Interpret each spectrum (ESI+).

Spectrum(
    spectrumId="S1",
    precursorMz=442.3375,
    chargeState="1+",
    ions=[(117.0911, 1000, "C6H13O2+"), (175.1331, 430, "C9H19O3+"), (233.1749, 162, "C12H25O4+"), (115.0755, 135, "C6H11O2+"), (117.0547, 119, "C5H9O3+"), (425.3114, 102, "C21H45O8+ loss of NH3"), (347.1490, 86), (407.1638, 73), (99.0805, 63, "C6H11O+"), (145.0861, 63), (393.1549, 61), (131.0705, 59, "C6H11O3+"), (375.1428, 58), (329.1387, 54)]
)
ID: Tentatively PPG (7), CC(O)COC(C)COC(C)COC(C)COC(C)COC(C)COC(C)CO (C21H44O8, [M+NH4]+). Class: Organooxygen compounds. Confidence 0.62. It comes off at 7.1 min.
Ranked candidates for C21H44O8 [M+NH4]+: PPG (7), CC(O)COC(C)COC(C)COC(C)COC(C)COC(C)COC(C)CO 0.62; CC(O)COCC(C)OCC(C)OCC(C)OCC(C)OCC(C)OCC(C)O 0.04; other 0.34

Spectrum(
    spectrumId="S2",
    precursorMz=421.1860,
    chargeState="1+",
    ions=[(421.1855, 1000, "precursor"), (403.1705, 613), (343.1541, 494, "C20H23O5+ loss of C2H6O3"), (107.0856, 455, "C8H11+"), (357.1698, 421, "C21H25O5+ loss of CH2O2 + H2O"), (109.0648, 418, "C7H9O+"), (325.1437, 383, "C20H21O4+ loss of C2H8O4"), (119.0857, 378, "C9H11+"), (283.1333, 368, "C18H19O3+"), (297.1483, 368, "C19H21O3+"), (95.0492, 366, "C6H7O+"), (255.1382, 365, "C17H19O2+"), (93.0700, 362, "C7H9+"), (133.1013, 362, "C10H13+")]
)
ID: Tentative composition C22H29O8+. Confidence 0.80. It comes off at 7.1 min.

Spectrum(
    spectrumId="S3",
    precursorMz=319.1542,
    ions=[(319.1537, 1000, "precursor"), (301.1439, 468, "C18H21O4+ loss of H2O"), (301.1801, 419), (273.1488, 399, "C17H21O3+ loss of CH2O2"), (259.1334, 337, "C16H19O3+ loss of C2H4O2"), (213.1276, 301, "C15H17O+"), (255.1383, 296, "C17H19O2+ loss of CH2O2 + H2O"), (171.1169, 292, "C13H15+"), (199.1119, 280, "C14H15O+"), (241.1225, 279, "C16H17O2+ loss of C2H6O3"), (157.1013, 253, "C12H13+"), (273.1851, 239), (145.1013, 228), (185.1325, 222, "C14H17+")]
)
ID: C18H23O5+; most likely C18H22O5 as [M+H]+. No structure assigned. Confidence 0.87. It comes off at 7.2 min.

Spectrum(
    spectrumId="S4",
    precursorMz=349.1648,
    ions=[(349.1642, 1000, "precursor"), (331.1908, 616), (331.1538, 607, "C19H23O5+ loss of H2O"), (303.1592, 521, "C18H23O4+ loss of CH2O2"), (285.1490, 479, "C18H21O3+ loss of CH2O2 + H2O"), (243.1382, 474, "C16H19O2+"), (271.1332, 443, "C17H19O3+ loss of C2H6O3"), (285.1850, 421), (257.1537, 403, "C17H21O2+ loss of C2H4O4"), (303.1958, 373), (313.1800, 352), (289.1440, 346, "C17H21O4+ loss of C2H4O2"), (229.1224, 331, "C15H17O2+"), (225.1281, 312, "C16H17O+")]
)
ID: C19H25O6+; most likely C19H24O6 as [M+H]+. No structure assigned. Confidence 0.87. It comes off at 7.2 min.

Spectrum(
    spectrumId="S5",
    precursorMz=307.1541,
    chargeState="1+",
    ions=[(307.1537, 1000, "precursor"), (289.1799, 801), (289.1436, 632, "C17H21O4+ loss of H2O"), (187.1118, 544, "C13H15O+"), (229.1226, 543, "C15H17O2+ loss of C2H6O3"), (261.1489, 515, "C16H21O3+ loss of CH2O2"), (247.1333, 513, "C15H19O3+ loss of C2H4O2"), (201.1275, 472, "C14H17O+"), (159.1170, 425, "C12H15+"), (271.1695, 405), (145.1013, 390), (243.1383, 389, "C16H19O2+ loss of CH2O2 + H2O"), (215.1070, 382, "C14H15O2+ loss of C3H8O3"), (111.0805, 382, "C7H11O+")]
)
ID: Composition C17H23O5+; not identified further. Confidence 1.00. It comes off at 7.3 min.

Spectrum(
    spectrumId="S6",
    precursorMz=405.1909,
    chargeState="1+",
    ions=[(405.1913, 1000, "precursor"), (387.1790, 388), (327.1596, 346, "C20H23O4+ loss of C2H6O3"), (341.1751, 277, "C21H25O4+ loss of CH2O2 + H2O"), (119.0857, 271, "C9H11+"), (359.1862, 266, "C21H27O5+ loss of CH2O2"), (267.1385, 265, "C18H19O2+"), (93.0700, 264, "C7H9+"), (107.0855, 262, "C8H11+"), (95.0856, 259, "C7H11+"), (109.0650, 257, "C7H9O+"), (105.0699, 247, "C8H9+"), (173.0963, 242, "C12H13O+"), (145.1014, 239)]
)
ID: C22H29O7+; most likely C22H28O7 as [M+H]+. No structure assigned. Confidence 0.86. It comes off at 7.3 min.

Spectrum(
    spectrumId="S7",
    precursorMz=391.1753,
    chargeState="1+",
    ions=[(375.1803, 1000), (315.1592, 907, "C19H23O4+ loss of C2H4O3"), (255.1387, 824, "C17H19O2+"), (329.1751, 778, "C20H25O4+ loss of CH2O3"), (269.1536, 750, "C18H21O2+"), (357.1696, 741), (297.1489, 723, "C19H21O3+ loss of C2H6O4"), (199.1121, 656, "C14H15O+"), (343.1550, 627, "C20H23O5+ loss of CH4O2"), (333.1705, 627, "C19H25O5+ loss of C2H2O2"), (283.1335, 616, "C18H19O3+"), (135.0806, 608, "C9H11O+"), (171.1169, 602, "C13H15+"), (119.0857, 595, "C9H11+")]
)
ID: Composition C21H27O7+; not identified further. Confidence 0.97. It comes off at 7.4 min.

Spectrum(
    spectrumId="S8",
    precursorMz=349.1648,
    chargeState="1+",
    ions=[(349.1638, 1000, "precursor"), (331.1909, 625), (331.1540, 574, "C19H23O5+ loss of H2O"), (271.1332, 479, "C17H19O3+ loss of C2H6O3"), (303.1595, 459, "C18H23O4+ loss of CH2O2"), (285.1490, 450, "C18H21O3+ loss of CH2O2 + H2O"), (229.1226, 438, "C15H17O2+"), (313.1801, 421), (285.1852, 404), (243.1384, 397, "C16H19O2+"), (289.1440, 344, "C17H21O4+ loss of C2H4O2"), (257.1540, 343, "C17H21O2+ loss of C2H4O4"), (107.0856, 321, "C8H11+"), (215.1067, 308, "C14H15O2+")]
)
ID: Composition C19H25O6+; not identified further. Confidence 1.00. It comes off at 7.4 min.

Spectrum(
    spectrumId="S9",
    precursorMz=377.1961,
    ions=[(345.1408, 1000), (377.1952, 669, "precursor"), (359.1862, 536, "C21H27O5+ loss of H2O"), (299.1645, 423, "C19H23O3+ loss of C2H6O3"), (313.1803, 407, "C20H25O3+ loss of CH2O2 + H2O"), (341.1751, 348, "C21H25O4+ loss of 2 H2O"), (359.1478, 347), (317.1447, 330), (331.1907, 324, "C20H27O4+ loss of CH2O2"), (285.1197, 313), (160.0756, 299), (157.1012, 292, "C12H13+"), (299.1280, 289, "C18H19O4+ loss of C3H10O2"), (211.1124, 275, "C15H15O+")]
)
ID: C21H29O6+; most likely C21H28O6 as [M+H]+. No structure assigned. Confidence 0.91. It comes off at 7.4 min.
Ranked candidates for C21H28O6 [M+H]+: picrasin B, COC1=C(C)C2CC(=O)OC3CC4C(C)CC(O)C(=O)C4(C)C(C1=O)C32C 0.08; 12alpha-Hydroxy-13,18-dehydroparain, C=C1C(O)C(O)C2C3(C)C(=O)C(OC)=CC(C)C3CC3OC(=O)CC1C32C 0.03; other 0.89

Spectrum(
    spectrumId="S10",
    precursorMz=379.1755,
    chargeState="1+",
    ions=[(379.1747, 1000, "precursor"), (361.1636, 615), (301.1436, 559, "C18H21O4+ loss of C2H6O3"), (241.1224, 451, "C16H17O2+"), (255.1384, 401, "C17H19O2+"), (315.1595, 398, "C19H23O4+ loss of CH2O2 + H2O"), (319.1541, 382, "C18H23O5+ loss of C2H4O2"), (283.1329, 369, "C18H19O3+ loss of C2H8O4"), (273.1487, 365, "C17H21O3+"), (145.1014, 353), (333.1699, 351, "C19H25O5+ loss of CH2O2"), (259.1324, 347, "C16H19O3+"), (347.1495, 346, "C19H23O6+ loss of CH4O"), (213.1277, 339, "C15H17O+")]
)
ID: C20H27O7+; most likely C20H26O7 as [M+H]+. No structure assigned. Confidence 0.88. It comes off at 7.4 min.

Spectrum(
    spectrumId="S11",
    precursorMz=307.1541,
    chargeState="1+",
    ions=[(307.1537, 1000, "precursor"), (289.1799, 637), (229.1225, 555, "C15H17O2+ loss of C2H6O3"), (289.1437, 520, "C17H21O4+ loss of H2O"), (247.1332, 512, "C15H19O3+ loss of C2H4O2"), (187.1118, 472, "C13H15O+"), (201.1276, 458, "C14H17O+"), (261.1490, 441, "C16H21O3+ loss of CH2O2"), (149.0962, 439, "C10H13O+"), (173.0963, 390, "C12H13O+"), (159.1170, 388, "C12H15+"), (109.1013, 384, "C8H13+"), (145.1013, 364), (173.1325, 345, "C13H17+")]
)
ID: Composition C17H23O5+; not identified further. Confidence 1.00. It comes off at 7.5 min.
Ranked candidates for C17H22O5 [M+H]+: Tenulin, CC1CC2OC(=O)C3(C)C2C(OC3(C)O)C2(C)C(=O)C=CC12 0.10; other 0.90

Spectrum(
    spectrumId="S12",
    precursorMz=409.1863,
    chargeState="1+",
    ions=[(409.1869, 1000, "precursor"), (331.1543, 826, "C19H23O5+ loss of C2H6O3"), (119.0856, 740, "C9H11+"), (391.1733, 713), (313.1436, 712, "C19H21O4+ loss of C2H8O4"), (271.1333, 684, "C17H19O3+"), (377.1590, 643, "C20H25O7+ loss of CH4O"), (285.1490, 626, "C18H21O3+"), (157.1014, 600, "C12H13+"), (109.0650, 589, "C7H9O+"), (161.0964, 589, "C11H13O+"), (359.1487, 585, "C20H23O6+ loss of CH6O2"), (107.0855, 585, "C8H11+"), (253.1235, 578)]
)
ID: C21H29O8+; most likely C21H28O8 as [M+H]+. No structure assigned. This scan alone may not settle the call. Confidence 0.75. It comes off at 7.6 min.

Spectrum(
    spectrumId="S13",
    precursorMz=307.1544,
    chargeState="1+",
    ions=[(307.1537, 1000, "precursor"), (289.1801, 640), (289.1439, 574, "C17H21O4+ loss of H2O"), (229.1228, 565, "C15H17O2+ loss of C2H6O3"), (247.1334, 532, "C15H19O3+ loss of C2H4O2"), (187.1119, 506, "C13H15O+"), (275.1285, 454, "C16H19O4+ loss of CH4O"), (173.0964, 413, "C12H13O+"), (261.1490, 390, "C16H21O3+ loss of CH2O2"), (201.1276, 390, "C14H17O+"), (159.1170, 384, "C12H15+"), (119.0857, 347, "C9H11+"), (145.1014, 341), (215.1068, 337, "C14H15O2+ loss of C3H8O3")]
)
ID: Composition C17H23O5+; not identified further. Confidence 1.00. It comes off at 7.6 min.
Ranked candidates for C17H22O5 [M+H]+: Tenulin, CC1CC2OC(=O)C3(C)C2C(OC3(C)O)C2(C)C(=O)C=CC12 0.10; other 0.90

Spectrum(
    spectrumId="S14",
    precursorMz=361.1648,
    ions=[(361.1637, 1000, "precursor"), (343.1912, 448), (343.1540, 382, "C20H23O5+ loss of H2O"), (315.1594, 322, "C19H23O4+ loss of CH2O2"), (255.1385, 288, "C17H19O2+"), (283.1335, 275, "C18H19O3+ loss of C2H6O3"), (297.1489, 255, "C19H21O3+ loss of CH2O2 + H2O"), (119.0857, 249, "C9H11+"), (107.0856, 244, "C8H11+"), (269.1539, 240, "C18H21O2+ loss of C2H4O4"), (241.1227, 233, "C16H17O2+"), (301.1438, 233, "C18H21O4+ loss of C2H4O2"), (315.1960, 229), (283.1693, 221, "C19H23O2+ loss of CH2O4")]
)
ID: C20H25O6+; most likely C20H24O6 as [M+H]+. No structure assigned. Confidence 0.85. It comes off at 7.7 min.

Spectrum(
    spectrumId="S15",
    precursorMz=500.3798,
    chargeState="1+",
    ions=[(117.0912, 1000, "C6H13O2+"), (175.1332, 416, "C9H19O3+"), (233.1751, 161, "C12H25O4+"), (115.0755, 135, "C6H11O2+"), (131.0704, 61, "C6H11O3+"), (483.3526, 56, "C24H51O9+ loss of NH3"), (99.0805, 49, "C6H11O+"), (101.0964, 41, "C6H13O+"), (291.2169, 35), (251.1858, 30), (97.0648, 30), (447.3456, 27), (309.2269, 24), (145.0860, 23)]
)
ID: Likely PPG (8), CC(O)COC(C)COC(C)COC(C)COC(C)COC(C)COC(C)COC(C)CO (C24H50O9, [M+NH4]+). Confidence 0.75. It comes off at 7.8 min.
Ranked candidates for C24H50O9 [M+NH4]+: PPG (8), CC(O)COC(C)COC(C)COC(C)COC(C)COC(C)COC(C)COC(C)CO 0.75; OCCCOCCCOCCCOCCCOCCCOCCCOCCCOCCCO 0.05; CC(O)COC(C)COC(C)COC(C)COCC(C)OCC(C)OCC(C)OCC(C)O 0.04; other 0.16

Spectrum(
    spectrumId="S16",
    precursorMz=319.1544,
    ions=[(319.1544, 1000, "precursor"), (301.1802, 508), (301.1440, 502, "C18H21O4+ loss of H2O"), (273.1490, 485, "C17H21O3+ loss of CH2O2"), (259.1337, 341, "C16H19O3+ loss of C2H4O2"), (273.1850, 340), (171.1171, 318, "C13H15+"), (213.1276, 307, "C15H17O+"), (241.1226, 290, "C16H17O2+ loss of C2H6O3"), (119.0856, 276, "C9H11+"), (157.1013, 275, "C12H13+"), (199.1119, 258, "C14H15O+"), (283.1695, 253), (107.0856, 245, "C8H11+")]
)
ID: C18H23O5+; most likely C18H22O5 as [M+H]+. No structure assigned. Confidence 0.87. It comes off at 7.9 min.

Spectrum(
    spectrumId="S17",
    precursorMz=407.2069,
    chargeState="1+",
    ions=[(407.2084, 1000, "precursor"), (389.1980, 668), (329.1754, 663, "C20H25O4+ loss of C2H6O3"), (107.0857, 566, "C8H11+"), (145.1011, 536), (311.1648, 521, "C20H23O3+ loss of C2H8O4"), (123.0807, 519, "C8H11O+"), (119.0857, 512, "C9H11+"), (121.1014, 499, "C9H13+"), (109.0649, 471, "C7H9O+"), (95.0857, 470, "C7H11+"), (93.0701, 450, "C7H9+"), (255.1392, 444), (173.0962, 440, "C12H13O+")]
)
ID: C22H31O7+; most likely C22H30O7 as [M+H]+. No structure assigned. Class: Prenol lipids. Confidence 0.84. It comes off at 7.9 min.

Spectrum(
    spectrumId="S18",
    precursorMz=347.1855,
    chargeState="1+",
    ions=[(347.1840, 1000, "precursor"), (329.1736, 917), (301.1788, 565), (283.1683, 476), (269.1526, 325), (311.1631, 294), (287.1632, 281), (227.1074, 259, "C15H15O2+"), (329.1376, 252), (241.1227, 251, "C16H17O2+"), (107.0856, 250, "C8H11+"), (145.1013, 237), (157.1014, 229, "C12H13+"), (171.1169, 225, "C13H15+")]
)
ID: Composition C20H27O5+; not identified further. Confidence 1.00. It comes off at 7.9 min.

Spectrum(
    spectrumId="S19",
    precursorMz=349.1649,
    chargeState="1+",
    ions=[(349.1639, 1000, "precursor"), (331.1907, 697), (285.1853, 552), (331.1542, 419, "C19H23O5+ loss of H2O"), (243.1383, 412, "C16H19O2+"), (313.1801, 408), (271.1334, 407, "C17H19O3+ loss of C2H6O3"), (303.1595, 363, "C18H23O4+ loss of CH2O2"), (157.1014, 359, "C12H13+"), (289.1437, 355, "C17H21O4+ loss of C2H4O2"), (229.1226, 352, "C15H17O2+"), (303.1958, 349), (107.0856, 344, "C8H11+"), (271.1696, 327, "C18H23O2+ loss of CH2O4")]
)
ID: C19H25O6+; most likely C19H24O6 as [M+H]+. No structure assigned. Confidence 0.86. It comes off at 8.0 min.

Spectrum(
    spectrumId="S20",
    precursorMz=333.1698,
    ions=[(333.1689, 1000, "precursor"), (315.1961, 506), (315.1593, 455, "C19H23O4+ loss of H2O"), (287.1646, 450, "C18H23O3+ loss of CH2O2"), (227.1432, 314, "C16H19O+"), (269.1904, 310), (255.1384, 299, "C17H19O2+ loss of C2H6O3"), (273.1488, 291, "C17H21O3+ loss of C2H4O2"), (287.2007, 263), (213.1277, 263, "C15H17O+"), (269.1542, 262, "C18H21O2+ loss of CH2O2 + H2O"), (95.0856, 231, "C7H11+"), (171.1169, 226, "C13H15+"), (107.0856, 222, "C8H11+")]
)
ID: Composition C19H25O5+; not identified further. Confidence 1.00. It comes off at 8.0 min.

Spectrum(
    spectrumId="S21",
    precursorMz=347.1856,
    ions=[(347.1856, 1000, "precursor"), (176.0742, 748), (329.1756, 562, "C20H25O4+ loss of H2O"), (301.1804, 529, "C19H25O3+ loss of CH2O2"), (177.0773, 517), (194.0846, 513), (299.2049, 480), (283.1697, 452, "C19H23O2+ loss of CH2O2 + H2O"), (269.1542, 344, "C18H21O2+ loss of C2H6O3"), (287.1646, 344, "C18H23O3+ loss of C2H4O2"), (195.0881, 323), (311.1648, 300, "C20H23O3+ loss of 2 H2O"), (107.0857, 292, "C8H11+"), (199.1119, 287, "C14H15O+")]
)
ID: Composition C20H27O5+; not identified further. Confidence 1.00. It comes off at 8.1 min.

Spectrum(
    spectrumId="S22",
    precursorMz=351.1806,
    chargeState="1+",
    ions=[(273.1479, 1000, "C17H21O3+ loss of C2H6O3"), (351.1795, 904, "precursor"), (333.1687, 845), (287.1639, 697, "C18H23O3+ loss of CH2O2 + H2O"), (259.1325, 648, "C16H19O3+ loss of C3H8O3"), (145.1013, 643), (213.1277, 643, "C15H17O+"), (231.1384, 642, "C15H19O2+"), (107.0856, 642, "C8H11+"), (159.1170, 637, "C12H15+"), (301.1429, 617, "C18H21O4+ loss of CH6O2"), (157.1013, 613, "C12H13+"), (305.1742, 591, "C18H25O4+ loss of CH2O2"), (319.1536, 579, "C18H23O5+ loss of CH4O")]
)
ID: C19H27O6+; most likely C19H26O6 as [M+H]+. No structure assigned. Confidence 0.84. It comes off at 8.1 min.

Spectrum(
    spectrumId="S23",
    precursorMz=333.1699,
    ions=[(333.1688, 1000, "precursor"), (315.1959, 728), (183.1382, 659, "C11H19O2+"), (315.1591, 458, "C19H23O4+ loss of H2O"), (121.1013, 421, "C9H13+"), (287.1646, 400, "C18H23O3+ loss of CH2O2"), (273.1487, 377, "C17H21O3+ loss of C2H4O2"), (255.1384, 346, "C17H19O2+ loss of C2H6O3"), (93.0700, 345, "C7H9+"), (157.1013, 331, "C12H13+"), (287.2006, 310), (95.0857, 307, "C7H11+"), (145.1015, 299), (227.1431, 296, "C16H19O+")]
)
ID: Composition C19H25O5+; not identified further. Confidence 1.00. It comes off at 8.2 min.

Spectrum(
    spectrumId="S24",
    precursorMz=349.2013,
    ions=[(349.2004, 1000, "precursor"), (331.1908, 955, "C20H27O4+ loss of H2O"), (285.1851, 777, "C19H25O2+ loss of CH2O2 + H2O"), (331.1542, 608), (271.1332, 591, "C17H19O3+ loss of C3H10O2"), (313.1801, 590, "C20H25O3+ loss of 2 H2O"), (271.1697, 519, "C18H23O2+ loss of C2H6O3"), (107.0855, 517, "C8H11+"), (229.1227, 513, "C15H17O2+"), (303.1596, 494, "C18H23O4+ loss of C2H6O"), (289.1436, 480, "C17H21O4+ loss of C3H8O"), (257.1539, 478, "C17H21O2+ loss of C3H8O3"), (303.1958, 476, "C19H27O3+ loss of CH2O2"), (243.1384, 476, "C16H19O2+")]
)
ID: C20H29O5+; most likely C20H28O5 as [M+H]+. No structure assigned. Confidence 0.89. It comes off at 8.2 min.

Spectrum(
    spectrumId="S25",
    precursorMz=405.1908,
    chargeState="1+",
    ions=[(405.1895, 1000, "precursor"), (327.1589, 298, "C20H23O4+ loss of C2H6O3"), (107.0857, 292, "C8H11+"), (387.1757, 277), (119.0857, 274, "C9H11+"), (95.0856, 245, "C7H11+"), (109.1012, 239, "C8H13+"), (121.1012, 236, "C9H13+"), (105.0699, 235, "C8H9+"), (133.1013, 233, "C10H13+"), (267.1381, 223, "C18H19O2+"), (145.1013, 221), (387.2238, 216), (135.0806, 209, "C9H11O+")]
)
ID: C22H29O7+; most likely C22H28O7 as [M+H]+. No structure assigned. Confidence 0.87. It comes off at 8.3 min.

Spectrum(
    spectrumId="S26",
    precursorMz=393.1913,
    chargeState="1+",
    ions=[(393.1904, 1000, "precursor"), (315.1595, 669, "C19H23O4+ loss of C2H6O3"), (81.0700, 657, "C6H9+"), (361.1638, 548, "C20H25O6+ loss of CH4O"), (109.0650, 542, "C7H9O+"), (107.0856, 514, "C8H11+"), (95.0856, 500, "C7H11+"), (119.0856, 490, "C9H11+"), (375.1767, 476), (255.1381, 469, "C17H19O2+"), (297.1488, 467, "C19H21O3+ loss of C2H8O4"), (159.1170, 465, "C12H15+"), (171.1168, 462, "C13H15+"), (343.1539, 451, "C20H23O5+ loss of CH6O2")]
)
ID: C21H29O7+; most likely C21H28O7 as [M+H]+. No structure assigned. Confidence 0.88. It comes off at 8.4 min.

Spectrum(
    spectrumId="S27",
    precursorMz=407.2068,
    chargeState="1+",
    ions=[(407.2070, 1000, "precursor"), (329.1752, 588, "C20H25O4+ loss of C2H6O3"), (107.0856, 583, "C8H11+"), (389.1949, 535), (93.0699, 514, "C7H9+"), (119.0855, 513, "C9H11+"), (133.1010, 500, "C10H13+"), (145.1013, 495), (109.0649, 491, "C7H9O+"), (311.1641, 487, "C20H23O3+ loss of C2H8O4"), (121.1011, 486, "C9H13+"), (171.1168, 485, "C13H15+"), (357.1693, 475, "C21H25O5+ loss of CH6O2"), (375.1805, 473, "C21H27O6+ loss of CH4O")]
)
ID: C22H31O7+; most likely C22H30O7 as [M+H]+. No structure assigned. This scan alone may not settle the call. Confidence 0.81. It comes off at 8.4 min.

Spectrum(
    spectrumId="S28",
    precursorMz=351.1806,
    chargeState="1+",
    ions=[(351.1799, 1000, "precursor"), (273.1487, 939, "C17H21O3+ loss of C2H6O3"), (119.0856, 746, "C9H11+"), (333.2060, 708), (231.1382, 659, "C15H19O2+"), (333.1699, 641, "C19H25O5+ loss of H2O"), (133.1013, 635, "C10H13+"), (107.0856, 622, "C8H11+"), (291.1594, 607, "C17H23O4+ loss of C2H4O2"), (259.1331, 593, "C16H19O3+ loss of C3H8O3"), (245.1537, 586, "C16H21O2+"), (121.1013, 580, "C9H13+"), (319.1537, 577, "C18H23O5+ loss of CH4O"), (95.0855, 562, "C7H11+")]
)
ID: C19H27O6+; most likely C19H26O6 as [M+H]+. No structure assigned. Confidence 0.88. It comes off at 8.6 min.

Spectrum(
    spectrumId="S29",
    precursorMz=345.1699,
    ions=[(345.1688, 1000, "precursor"), (242.2390, 468), (327.1592, 349, "C20H23O4+ loss of H2O"), (299.1646, 335, "C19H23O3+ loss of CH2O2"), (241.2357, 275), (327.1960, 270), (267.1384, 259, "C18H19O2+ loss of C2H6O3"), (285.1487, 250, "C18H21O3+ loss of C2H4O2"), (157.1011, 206, "C12H13+"), (119.0857, 204, "C9H11+"), (107.0856, 203, "C8H11+"), (299.2005, 203), (313.1444, 199, "C19H21O4+ loss of CH4O"), (93.0699, 190, "C7H9+")]
)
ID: Composition C20H25O5+; not identified further. Confidence 0.98. It comes off at 8.6 min.

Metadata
Source given for the study: environmental samples
Instrument: Q Exactive
Material: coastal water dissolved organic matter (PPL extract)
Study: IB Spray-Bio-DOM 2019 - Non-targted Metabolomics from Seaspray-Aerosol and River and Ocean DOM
